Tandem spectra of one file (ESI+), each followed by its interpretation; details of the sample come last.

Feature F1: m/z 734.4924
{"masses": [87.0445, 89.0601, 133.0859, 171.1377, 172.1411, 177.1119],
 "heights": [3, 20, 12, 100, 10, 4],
 "annotation": ["", "C4H9O2+ (*CCOCCO)", "", "C10H19O2+ (*CCOC(=O)CCCCCCC)", "", ""]}
Identity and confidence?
[M+NH4]+ of C34H68O15, probably CCCCCCCC(=O)OCCOCCOCCOCCOCCOCCOCCOCCOCCOCCOCCOCCOCCO. Likely class: Fatty Acyls. RT 279 s.
Structure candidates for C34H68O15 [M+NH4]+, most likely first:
- CCCCCCCC(=O)OCCOCCOCCOCCOCCOCCOCCOCCOCCOCCOCCOCCOCCO: 0.73
- CCCCC(CC)C(=O)OCCOCCOCCOCCOCCOCCOCCOCCOCCOCCOCCOCCOCCO: 0.04
- none of these: 0.23

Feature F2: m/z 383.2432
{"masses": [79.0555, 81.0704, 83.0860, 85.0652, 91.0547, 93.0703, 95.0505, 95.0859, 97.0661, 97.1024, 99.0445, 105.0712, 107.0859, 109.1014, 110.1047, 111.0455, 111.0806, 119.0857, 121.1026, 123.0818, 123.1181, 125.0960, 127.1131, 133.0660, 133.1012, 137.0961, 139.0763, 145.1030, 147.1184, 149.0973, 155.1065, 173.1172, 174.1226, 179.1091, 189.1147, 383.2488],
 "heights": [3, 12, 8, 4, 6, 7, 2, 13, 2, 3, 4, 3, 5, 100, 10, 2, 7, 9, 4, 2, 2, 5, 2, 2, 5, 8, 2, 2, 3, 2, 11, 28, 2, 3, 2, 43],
 "annotation": ["", "C6H9+", "C6H11+", "C5H9O+", "C7H7+", "C7H9+", "", "C7H11+", "", "", "C5H7O2+", "", "C8H11+", "C8H13+", "", "", "C7H11O+", "C9H11+", "", "", "", "C8H13O+", "", "", "", "C9H13O+", "", "", "", "", "C9H15O2+", "C9H17O3+", "", "", "", ""]}
Identity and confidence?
Best ion formula, uncertain: C21H35O6+. RT 279 s.

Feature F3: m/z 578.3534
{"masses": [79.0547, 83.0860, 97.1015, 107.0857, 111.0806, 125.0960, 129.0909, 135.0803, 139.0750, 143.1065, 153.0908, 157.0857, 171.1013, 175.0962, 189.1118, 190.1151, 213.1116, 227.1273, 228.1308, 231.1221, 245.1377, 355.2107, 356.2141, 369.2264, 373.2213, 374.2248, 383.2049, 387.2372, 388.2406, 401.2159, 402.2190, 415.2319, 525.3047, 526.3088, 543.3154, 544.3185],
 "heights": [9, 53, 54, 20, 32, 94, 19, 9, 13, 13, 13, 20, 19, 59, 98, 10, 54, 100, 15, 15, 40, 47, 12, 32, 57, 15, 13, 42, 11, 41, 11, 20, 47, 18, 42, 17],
 "annotation": ["C6H7+", "C6H11+", "C7H13+", "C8H11+", "C7H11O+", "C8H13O+", "C7H13O2+", "C9H11O+", "C8H11O2+", "C8H15O2+", "C9H13O2+", "C8H13O3+", "C9H15O3+", "C8H15O4+", "C9H17O4+", "", "C11H17O4+", "C12H19O4+", "", "C11H19O5+", "C12H21O5+", "C19H31O6+", "", "C20H33O6+", "C19H33O7+", "", "", "C20H35O7+", "", "C20H33O8+", "", "C21H35O8+", "C28H45O9+ (loss of 2 H2O + NH3)", "", "C28H47O10+ (loss of H2O + NH3)", ""]}
Identity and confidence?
Best ion formula, uncertain: C28H52NO11+. RT 279 s.

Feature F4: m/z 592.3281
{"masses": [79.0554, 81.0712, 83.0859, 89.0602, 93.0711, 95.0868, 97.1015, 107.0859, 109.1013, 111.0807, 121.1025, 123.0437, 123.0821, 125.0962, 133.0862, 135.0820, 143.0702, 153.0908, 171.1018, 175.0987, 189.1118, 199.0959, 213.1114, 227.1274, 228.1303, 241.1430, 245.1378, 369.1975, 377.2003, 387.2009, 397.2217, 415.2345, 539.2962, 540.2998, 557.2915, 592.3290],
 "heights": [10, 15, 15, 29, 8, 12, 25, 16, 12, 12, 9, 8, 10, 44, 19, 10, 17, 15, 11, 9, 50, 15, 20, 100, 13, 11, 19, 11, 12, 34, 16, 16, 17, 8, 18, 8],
 "annotation": ["", "", "C6H11+", "C4H9O2+", "", "", "C7H13+", "C8H11+", "C8H13+", "C7H11O+", "", "C7H7O2+", "", "C8H13O+", "", "", "C7H11O3+", "C9H13O2+", "C9H15O3+", "", "C9H17O4+", "C10H15O4+", "C11H17O4+", "C12H19O4+", "", "C13H21O4+", "C12H21O5+", "", "", "C19H31O8+", "C21H33O7+", "C21H35O8+", "", "", "", "precursor"]}
What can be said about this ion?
Best ion formula, uncertain: C28H50NO12+. RT 280 s.

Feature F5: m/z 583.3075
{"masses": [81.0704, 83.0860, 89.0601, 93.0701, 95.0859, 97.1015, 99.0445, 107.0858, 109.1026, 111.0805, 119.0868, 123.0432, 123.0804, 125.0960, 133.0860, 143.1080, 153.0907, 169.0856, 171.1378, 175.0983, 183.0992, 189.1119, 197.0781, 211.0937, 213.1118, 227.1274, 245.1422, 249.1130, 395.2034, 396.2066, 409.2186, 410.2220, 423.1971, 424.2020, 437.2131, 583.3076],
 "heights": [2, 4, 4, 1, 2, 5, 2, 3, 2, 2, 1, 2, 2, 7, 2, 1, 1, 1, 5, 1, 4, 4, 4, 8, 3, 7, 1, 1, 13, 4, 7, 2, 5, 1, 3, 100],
 "annotation": ["C6H9+", "C6H11+", "C4H9O2+", "C7H9+", "C7H11+", "C7H13+", "C5H7O2+", "C8H11+", "", "C7H11O+", "", "", "C8H11O+", "C8H13O+", "", "", "C9H13O2+", "C9H13O3+", "C10H19O2+", "", "C8H16NaO3+", "C9H17O4+", "C8H14NaO4+", "C9H16NaO4+", "C11H17O4+", "C12H19O4+", "", "C14H17O4+", "C19H32NaO7+", "", "C20H34NaO7+", "", "", "", "C21H34NaO8+", "precursor"]}
Identity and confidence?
Best ion formula, uncertain: C28H48NaO11+. RT 280 s.

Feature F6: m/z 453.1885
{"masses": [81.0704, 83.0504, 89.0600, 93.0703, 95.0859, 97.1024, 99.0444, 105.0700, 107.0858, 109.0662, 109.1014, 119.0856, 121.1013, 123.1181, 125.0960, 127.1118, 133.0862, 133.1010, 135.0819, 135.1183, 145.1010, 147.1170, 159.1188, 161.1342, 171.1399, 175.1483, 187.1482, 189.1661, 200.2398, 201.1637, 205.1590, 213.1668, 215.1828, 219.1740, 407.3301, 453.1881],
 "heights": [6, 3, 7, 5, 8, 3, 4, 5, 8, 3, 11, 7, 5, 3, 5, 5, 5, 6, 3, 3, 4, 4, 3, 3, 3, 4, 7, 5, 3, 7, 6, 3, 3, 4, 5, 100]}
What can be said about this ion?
By mass alone: 147.1170 C11H15+, 145.1010 C11H13+, 127.1118 C8H15O+, 121.1013 C9H13+, 119.0856 C9H11+, 109.1014 C8H13+, 107.0858 C8H11+, 105.0700 C8H9+, 99.0444 C5H7O2+, 95.0859 C7H11+, 93.0703 C7H9+, 89.0600 C4H9O2+, 81.0704 C6H9+. Commonly read as 89.0600 (polyethylene glycol unit), though other structures fit. Candidate ion formulas, none certain: C26H29O7+ 0.24. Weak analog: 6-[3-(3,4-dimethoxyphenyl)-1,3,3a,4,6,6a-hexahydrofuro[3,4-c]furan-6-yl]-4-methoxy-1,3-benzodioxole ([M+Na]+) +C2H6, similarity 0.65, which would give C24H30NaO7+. RT 280 s.

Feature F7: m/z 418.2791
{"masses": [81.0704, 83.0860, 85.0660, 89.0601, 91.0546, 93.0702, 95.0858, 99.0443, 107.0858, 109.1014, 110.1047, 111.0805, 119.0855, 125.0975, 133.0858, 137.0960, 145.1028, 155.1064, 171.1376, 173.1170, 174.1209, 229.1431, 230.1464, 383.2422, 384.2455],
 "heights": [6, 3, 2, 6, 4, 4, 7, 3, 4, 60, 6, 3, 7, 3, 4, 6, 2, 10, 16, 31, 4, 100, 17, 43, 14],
 "annotation": ["C6H9+", "", "", "C4H9O2+", "", "C7H9+", "C7H11+", "", "", "C8H13+", "", "", "C9H11+", "", "", "C9H13O+", "", "C9H15O2+", "C10H19O2+", "C9H17O3+", "", "C12H21O4+", "", "C21H35O6+ (loss of H2O + NH3)", ""]}
Best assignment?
Best ion formula, uncertain: C21H40NO7+. RT 280 s.

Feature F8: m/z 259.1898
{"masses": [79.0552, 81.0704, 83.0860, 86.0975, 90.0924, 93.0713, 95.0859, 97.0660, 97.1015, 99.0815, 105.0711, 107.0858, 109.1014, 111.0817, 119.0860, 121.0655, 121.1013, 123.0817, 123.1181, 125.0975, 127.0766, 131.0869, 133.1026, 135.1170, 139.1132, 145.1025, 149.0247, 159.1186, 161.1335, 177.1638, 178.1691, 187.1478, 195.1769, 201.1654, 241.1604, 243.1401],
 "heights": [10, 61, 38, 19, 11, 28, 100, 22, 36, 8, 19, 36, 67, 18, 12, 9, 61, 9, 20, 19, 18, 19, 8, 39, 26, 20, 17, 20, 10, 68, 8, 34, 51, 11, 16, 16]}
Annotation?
By mass alone: 109.1014 C8H13+, 97.1015 C7H13+, 95.0859 C7H11+, 83.0860 C6H11+, 81.0704 C6H9+. RT 281 s.

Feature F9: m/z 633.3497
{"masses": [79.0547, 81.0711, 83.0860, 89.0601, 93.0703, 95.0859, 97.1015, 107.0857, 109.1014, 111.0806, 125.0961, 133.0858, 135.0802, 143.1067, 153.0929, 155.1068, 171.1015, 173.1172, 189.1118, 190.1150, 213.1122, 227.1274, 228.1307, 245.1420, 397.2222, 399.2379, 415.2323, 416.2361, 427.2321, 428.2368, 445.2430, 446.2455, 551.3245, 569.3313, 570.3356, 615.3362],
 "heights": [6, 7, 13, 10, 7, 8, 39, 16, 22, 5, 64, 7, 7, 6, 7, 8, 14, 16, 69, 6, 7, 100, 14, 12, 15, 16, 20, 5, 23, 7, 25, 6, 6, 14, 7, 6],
 "annotation": ["C6H7+", "", "C6H11+", "C4H9O2+", "C7H9+", "C7H11+", "C7H13+", "C8H11+", "C8H13+", "C7H11O+", "C8H13O+", "", "C9H11O+", "C8H15O2+", "", "C9H15O2+", "C9H15O3+", "C9H17O3+", "C9H17O4+", "", "C11H17O4+", "C12H19O4+", "", "", "C21H33O7+", "C21H35O7+", "C21H35O8+", "", "C22H35O8+", "", "C22H37O9+", "", "C30H47O9+ (loss of CH6O4)", "C30H49O10+ (loss of CH2O2 + H2O)", "", "C31H51O12+ (loss of H2O)"]}
What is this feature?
Best ion formula, uncertain: C31H53O13+. Another ion of the same compound would help confirm this. RT 282 s.

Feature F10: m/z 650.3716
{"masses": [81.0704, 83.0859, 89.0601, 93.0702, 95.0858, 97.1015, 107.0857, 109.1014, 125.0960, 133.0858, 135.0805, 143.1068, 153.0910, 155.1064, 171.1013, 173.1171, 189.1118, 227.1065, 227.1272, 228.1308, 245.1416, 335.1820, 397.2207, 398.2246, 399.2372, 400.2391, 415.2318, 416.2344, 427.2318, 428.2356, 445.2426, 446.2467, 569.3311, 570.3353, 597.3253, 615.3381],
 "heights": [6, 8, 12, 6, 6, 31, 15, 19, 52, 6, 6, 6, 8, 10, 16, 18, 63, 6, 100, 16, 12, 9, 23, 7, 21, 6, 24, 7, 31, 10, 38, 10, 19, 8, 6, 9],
 "annotation": ["C6H9+", "C6H11+", "C4H9O2+", "C7H9+", "C7H11+", "C7H13+", "C8H11+", "C8H13+", "C8H13O+", "", "C9H11O+", "C8H15O2+", "C9H13O2+", "C9H15O2+", "C9H15O3+", "C9H17O3+", "C9H17O4+", "C15H15O2+", "C12H19O4+", "", "C15H19NO2+•", "", "C21H33O7+", "", "C21H35O7+", "", "C21H35O8+", "", "C22H35O8+", "", "C22H37O9+", "", "C30H49O10+ (loss of CH7NO3)", "", "C31H49O11+ (loss of 2 H2O + NH3)", "C31H51O12+ (loss of H2O + NH3)"]}
Best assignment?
Best ion formula, uncertain: C31H56NO13+. RT 282 s.

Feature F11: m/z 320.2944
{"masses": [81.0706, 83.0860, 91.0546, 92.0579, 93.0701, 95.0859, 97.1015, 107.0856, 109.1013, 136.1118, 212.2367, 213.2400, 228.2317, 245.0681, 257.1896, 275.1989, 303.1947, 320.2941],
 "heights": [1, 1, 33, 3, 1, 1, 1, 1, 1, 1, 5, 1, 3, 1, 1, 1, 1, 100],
 "annotation": ["", "", "C7H7+", "", "", "", "", "", "", "", "C14H30N+", "", "C14H30NO+ (loss of C7H8)", "", "", "", "", "precursor"]}
Annotation?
C21H38NO+; most likely C21H38NO as [M]+. No structure assigned. Likely class: Benzene and substituted derivatives. RT 282 s.
Structure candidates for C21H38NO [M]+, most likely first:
- benzyl-(2-hydroxydodecyl)-dimethylazanium, CCCCCCCCCCC(O)C[N+](C)(C)Cc1ccccc1: 0.41
- none of these: 0.59

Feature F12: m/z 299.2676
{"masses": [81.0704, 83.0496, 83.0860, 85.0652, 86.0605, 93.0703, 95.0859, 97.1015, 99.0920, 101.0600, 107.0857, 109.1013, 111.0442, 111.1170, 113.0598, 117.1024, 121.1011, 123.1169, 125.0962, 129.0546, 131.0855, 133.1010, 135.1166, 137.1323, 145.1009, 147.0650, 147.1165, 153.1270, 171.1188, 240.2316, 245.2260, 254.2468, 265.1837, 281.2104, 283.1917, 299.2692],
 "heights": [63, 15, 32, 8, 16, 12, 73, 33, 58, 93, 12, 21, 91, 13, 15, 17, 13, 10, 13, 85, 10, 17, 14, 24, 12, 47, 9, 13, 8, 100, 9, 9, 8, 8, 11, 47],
 "annotation": ["C6H9+", "C5H7O+", "C6H11+", "C5H9O+", "C4H8NO+", "C7H9+", "C7H11+", "C7H13+", "C5H11N2+", "C5H9O2+", "C8H11+", "C8H13+", "C6H7O2+", "C8H15+", "C6H9O2+", "C5H13N2O+", "C9H13+", "C9H15+", "C8H13O+", "", "C10H11+", "", "C10H15+", "C10H17+", "C11H13+", "", "C11H15+", "C10H17O+", "", "C15H30NO+ (loss of C2H5NO)", "", "C16H32NO+ (loss of CH3NO)", "", "", "", "precursor"]}
What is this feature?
Best ion formula, uncertain: C17H35N2O2+. This scan alone may not settle the call. RT 283 s.

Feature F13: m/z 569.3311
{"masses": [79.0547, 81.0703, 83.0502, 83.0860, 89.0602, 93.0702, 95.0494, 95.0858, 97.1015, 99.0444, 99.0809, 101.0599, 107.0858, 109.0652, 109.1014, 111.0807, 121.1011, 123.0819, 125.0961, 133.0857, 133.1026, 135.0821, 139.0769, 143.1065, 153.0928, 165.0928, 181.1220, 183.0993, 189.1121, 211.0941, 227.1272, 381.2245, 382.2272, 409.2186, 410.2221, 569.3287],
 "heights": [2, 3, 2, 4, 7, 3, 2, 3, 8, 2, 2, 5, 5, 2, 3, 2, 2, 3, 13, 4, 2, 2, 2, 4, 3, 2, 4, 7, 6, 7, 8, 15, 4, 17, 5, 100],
 "annotation": ["C6H7+", "C6H9+", "", "C6H11+", "C4H9O2+", "C7H9+", "C6H7O+", "C7H11+", "C7H13+", "C5H7O2+", "C6H11O+", "C5H9O2+", "C8H11+", "C7H9O+", "C8H13+", "C7H11O+", "C9H13+", "", "C8H13O+", "", "", "", "", "C8H15O2+", "", "", "C11H17O2+", "C8H16NaO3+", "C9H17O4+", "C9H16NaO4+", "C12H19O4+", "C19H34NaO6+", "", "C20H34NaO7+", "", "precursor"]}
Which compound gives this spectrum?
Best ion formula, uncertain: C28H50NaO10+. RT 283 s.

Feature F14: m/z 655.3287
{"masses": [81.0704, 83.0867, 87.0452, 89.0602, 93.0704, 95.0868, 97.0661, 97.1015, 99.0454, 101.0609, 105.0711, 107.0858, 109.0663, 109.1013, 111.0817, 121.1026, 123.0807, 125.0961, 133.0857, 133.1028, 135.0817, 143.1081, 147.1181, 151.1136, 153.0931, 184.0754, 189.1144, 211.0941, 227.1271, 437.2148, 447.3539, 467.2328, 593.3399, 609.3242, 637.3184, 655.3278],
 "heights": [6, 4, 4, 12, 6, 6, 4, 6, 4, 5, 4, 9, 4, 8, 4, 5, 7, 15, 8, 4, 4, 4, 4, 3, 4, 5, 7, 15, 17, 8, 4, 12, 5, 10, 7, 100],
 "annotation": ["C6H9+", "", "", "C4H9O2+", "C7H9+", "", "", "C7H13+", "", "", "", "C8H11+", "", "C8H13+", "", "", "C8H11O+", "C8H13O+", "", "", "", "", "", "", "", "", "", "C9H16NaO4+", "C12H19O4+", "C21H34NaO8+", "", "", "", "C30H50NaO11+ (loss of CH2O2)", "C31H50NaO12+ (loss of H2O)", "precursor"]}
Annotation?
Best ion formula, uncertain: C31H52NaO13+. RT 283 s.

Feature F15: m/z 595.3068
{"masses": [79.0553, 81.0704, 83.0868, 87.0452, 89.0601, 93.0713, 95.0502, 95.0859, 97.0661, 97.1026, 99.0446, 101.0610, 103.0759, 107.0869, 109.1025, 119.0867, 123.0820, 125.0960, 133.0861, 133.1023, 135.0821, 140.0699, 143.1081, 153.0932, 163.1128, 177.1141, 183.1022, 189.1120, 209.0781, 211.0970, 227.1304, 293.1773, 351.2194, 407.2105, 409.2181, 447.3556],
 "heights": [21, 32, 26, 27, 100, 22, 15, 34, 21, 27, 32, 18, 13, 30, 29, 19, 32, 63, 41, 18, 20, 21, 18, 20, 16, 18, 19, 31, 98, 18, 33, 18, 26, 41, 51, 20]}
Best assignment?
Best ion formula, uncertain: C31H47O11+. This scan alone may not settle the call. RT 283 s.

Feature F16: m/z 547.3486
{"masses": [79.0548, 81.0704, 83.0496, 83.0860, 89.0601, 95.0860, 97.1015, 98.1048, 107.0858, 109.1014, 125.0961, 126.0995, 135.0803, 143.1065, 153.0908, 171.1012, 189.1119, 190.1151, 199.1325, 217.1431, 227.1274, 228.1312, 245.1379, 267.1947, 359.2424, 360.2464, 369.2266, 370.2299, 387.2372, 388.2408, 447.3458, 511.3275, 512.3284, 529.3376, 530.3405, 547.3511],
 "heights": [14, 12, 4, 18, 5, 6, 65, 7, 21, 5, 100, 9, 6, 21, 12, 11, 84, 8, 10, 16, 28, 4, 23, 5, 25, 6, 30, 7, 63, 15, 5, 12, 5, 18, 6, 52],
 "annotation": ["C6H7+", "C6H9+", "C5H7O+", "C6H11+", "C4H9O2+", "C7H11+", "C7H13+", "", "C8H11+", "C8H13+", "C8H13O+", "", "C9H11O+", "C8H15O2+", "C9H13O2+", "C9H15O3+", "C9H17O4+", "", "C11H19O3+", "C11H21O4+", "C12H19O4+", "", "C12H21O5+", "C16H27O3+", "C19H35O6+", "", "C20H33O6+", "", "C20H35O7+", "", "", "C28H47O8+ (loss of 2 H2O)", "", "C28H49O9+ (loss of H2O)", "", "precursor"]}
Which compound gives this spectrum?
C28H51O10+; most likely C28H50O10 as [M+H]+. No structure assigned. RT 284 s.

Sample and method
Listed for the study as a whole: Homo sapiens, environmental samples
Mass spectrometer: Orbitrap (Q-Exactive)
Preparation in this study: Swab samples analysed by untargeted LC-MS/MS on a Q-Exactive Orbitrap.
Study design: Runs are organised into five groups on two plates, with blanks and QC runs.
Material: swab
